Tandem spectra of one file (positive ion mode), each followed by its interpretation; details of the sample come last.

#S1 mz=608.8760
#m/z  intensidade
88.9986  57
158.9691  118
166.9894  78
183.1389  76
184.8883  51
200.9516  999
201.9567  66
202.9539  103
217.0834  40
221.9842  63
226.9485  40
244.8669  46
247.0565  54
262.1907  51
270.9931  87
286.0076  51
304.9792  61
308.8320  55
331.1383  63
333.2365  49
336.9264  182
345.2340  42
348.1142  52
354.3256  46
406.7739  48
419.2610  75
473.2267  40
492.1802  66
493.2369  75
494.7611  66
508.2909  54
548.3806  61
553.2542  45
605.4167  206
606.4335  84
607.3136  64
Reads as inorganic or metal-containing ion. A better scan would help confirm this. Confidence 0.75. RT = 6.7 min

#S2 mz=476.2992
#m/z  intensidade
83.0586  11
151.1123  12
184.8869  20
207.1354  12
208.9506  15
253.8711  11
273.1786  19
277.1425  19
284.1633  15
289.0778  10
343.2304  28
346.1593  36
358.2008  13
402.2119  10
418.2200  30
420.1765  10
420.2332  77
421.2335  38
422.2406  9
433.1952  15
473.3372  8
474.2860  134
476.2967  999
Ion formula probably C25H43NNaO6+. A better scan would help confirm this. RT = 6.8 min

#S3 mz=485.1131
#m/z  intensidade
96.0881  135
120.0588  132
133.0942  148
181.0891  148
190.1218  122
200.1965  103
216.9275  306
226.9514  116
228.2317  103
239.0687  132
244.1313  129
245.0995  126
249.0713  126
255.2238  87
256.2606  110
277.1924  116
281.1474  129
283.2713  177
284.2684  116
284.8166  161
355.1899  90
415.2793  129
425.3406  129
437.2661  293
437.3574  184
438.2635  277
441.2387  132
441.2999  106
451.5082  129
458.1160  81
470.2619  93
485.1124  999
Ion formula probably C23H21F3N2NaO3S+. Another ion of the same compound would help confirm this. RT = 6.8 min

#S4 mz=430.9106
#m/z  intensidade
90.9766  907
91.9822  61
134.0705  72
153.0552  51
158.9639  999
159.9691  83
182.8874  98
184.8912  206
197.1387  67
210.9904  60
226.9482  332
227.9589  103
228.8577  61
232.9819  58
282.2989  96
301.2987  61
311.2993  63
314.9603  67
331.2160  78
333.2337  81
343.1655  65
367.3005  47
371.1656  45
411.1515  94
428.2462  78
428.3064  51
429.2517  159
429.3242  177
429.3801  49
Reads as inorganic or metal-containing ion. Confidence 0.80. RT = 6.8 min

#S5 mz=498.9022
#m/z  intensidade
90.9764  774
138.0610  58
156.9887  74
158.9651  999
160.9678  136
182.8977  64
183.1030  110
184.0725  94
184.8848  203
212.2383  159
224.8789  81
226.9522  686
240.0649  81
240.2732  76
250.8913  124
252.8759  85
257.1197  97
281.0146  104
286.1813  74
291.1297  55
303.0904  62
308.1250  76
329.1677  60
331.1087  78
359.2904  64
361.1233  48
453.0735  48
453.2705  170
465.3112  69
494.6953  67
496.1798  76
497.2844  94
Reads as inorganic or metal-containing ion. A better scan would help confirm this. Confidence 0.65. RT = 6.8 min

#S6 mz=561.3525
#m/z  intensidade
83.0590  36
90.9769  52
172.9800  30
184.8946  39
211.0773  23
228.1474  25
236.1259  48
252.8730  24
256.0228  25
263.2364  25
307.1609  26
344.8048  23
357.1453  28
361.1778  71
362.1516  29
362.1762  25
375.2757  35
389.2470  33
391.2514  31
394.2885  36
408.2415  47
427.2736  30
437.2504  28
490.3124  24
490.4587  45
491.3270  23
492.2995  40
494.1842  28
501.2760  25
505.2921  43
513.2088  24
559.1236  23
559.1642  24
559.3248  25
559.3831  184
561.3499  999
Ion formula probably C29H50N2NaO7+. A better scan would help confirm this. RT = 6.8 min

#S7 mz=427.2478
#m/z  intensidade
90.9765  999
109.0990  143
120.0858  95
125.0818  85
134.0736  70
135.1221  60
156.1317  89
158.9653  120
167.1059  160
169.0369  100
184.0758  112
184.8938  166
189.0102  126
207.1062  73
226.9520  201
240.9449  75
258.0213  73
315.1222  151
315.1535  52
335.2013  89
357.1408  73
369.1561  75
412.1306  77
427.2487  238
Ion formula probably C24H36NaO5+. A better scan would help confirm this. Much of the strong signal is not assigned to this ion. RT = 6.8 min

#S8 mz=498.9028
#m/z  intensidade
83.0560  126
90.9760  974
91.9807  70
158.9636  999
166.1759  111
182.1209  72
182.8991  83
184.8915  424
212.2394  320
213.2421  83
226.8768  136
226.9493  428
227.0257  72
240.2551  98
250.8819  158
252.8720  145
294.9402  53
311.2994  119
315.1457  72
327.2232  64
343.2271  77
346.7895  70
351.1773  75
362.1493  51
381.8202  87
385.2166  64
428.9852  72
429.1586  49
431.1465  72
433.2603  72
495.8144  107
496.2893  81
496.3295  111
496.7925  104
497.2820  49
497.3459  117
Reads as inorganic or metal-containing ion. A better scan would help confirm this. Confidence 0.73. RT = 6.8 min

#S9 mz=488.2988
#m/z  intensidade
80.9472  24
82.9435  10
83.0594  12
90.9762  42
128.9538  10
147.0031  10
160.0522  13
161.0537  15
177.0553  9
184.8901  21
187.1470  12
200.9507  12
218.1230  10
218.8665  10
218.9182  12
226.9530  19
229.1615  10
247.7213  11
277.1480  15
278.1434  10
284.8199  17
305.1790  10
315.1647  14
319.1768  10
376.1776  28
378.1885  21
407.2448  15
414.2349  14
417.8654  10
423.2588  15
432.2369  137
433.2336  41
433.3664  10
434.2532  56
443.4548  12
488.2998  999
Ion formula probably C26H43NNaO6+. RT = 6.9 min

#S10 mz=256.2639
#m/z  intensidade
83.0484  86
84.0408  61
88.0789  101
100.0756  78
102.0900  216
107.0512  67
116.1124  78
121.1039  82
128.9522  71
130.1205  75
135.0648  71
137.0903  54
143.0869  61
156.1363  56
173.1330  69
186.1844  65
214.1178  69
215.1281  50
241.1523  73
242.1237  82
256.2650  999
Ion formula C16H34NO+; adduct and structure open. A better scan would help confirm this. RT = 6.9 min

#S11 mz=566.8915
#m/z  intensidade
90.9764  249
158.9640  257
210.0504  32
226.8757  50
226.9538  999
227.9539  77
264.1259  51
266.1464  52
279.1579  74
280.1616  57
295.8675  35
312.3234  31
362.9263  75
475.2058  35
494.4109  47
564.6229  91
Reads as inorganic or metal-containing ion. Confidence 0.80. RT = 7.0 min

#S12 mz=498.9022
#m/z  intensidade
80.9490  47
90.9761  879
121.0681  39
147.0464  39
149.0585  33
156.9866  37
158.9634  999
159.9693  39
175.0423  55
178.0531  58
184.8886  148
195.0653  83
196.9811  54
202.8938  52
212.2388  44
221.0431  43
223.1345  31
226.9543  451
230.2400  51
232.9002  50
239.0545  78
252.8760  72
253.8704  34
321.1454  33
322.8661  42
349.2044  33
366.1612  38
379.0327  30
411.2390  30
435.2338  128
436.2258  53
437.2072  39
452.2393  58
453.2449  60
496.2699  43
Reads as inorganic or metal-containing ion. Confidence 0.80. RT = 7.0 min

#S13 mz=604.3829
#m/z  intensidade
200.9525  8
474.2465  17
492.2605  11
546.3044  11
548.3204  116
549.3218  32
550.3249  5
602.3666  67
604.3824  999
Losses from the precursor: C4H8 to 548.3204. Formula candidates: C32H55NNaO8+ (score 0.14, explains 78%). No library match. RT = 7.0 min

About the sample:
Acquired on: maXis
Method: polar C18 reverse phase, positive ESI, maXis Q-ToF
Extract: methanol
Run type: medium control
Time: 72 h anaerobic incubation
Study: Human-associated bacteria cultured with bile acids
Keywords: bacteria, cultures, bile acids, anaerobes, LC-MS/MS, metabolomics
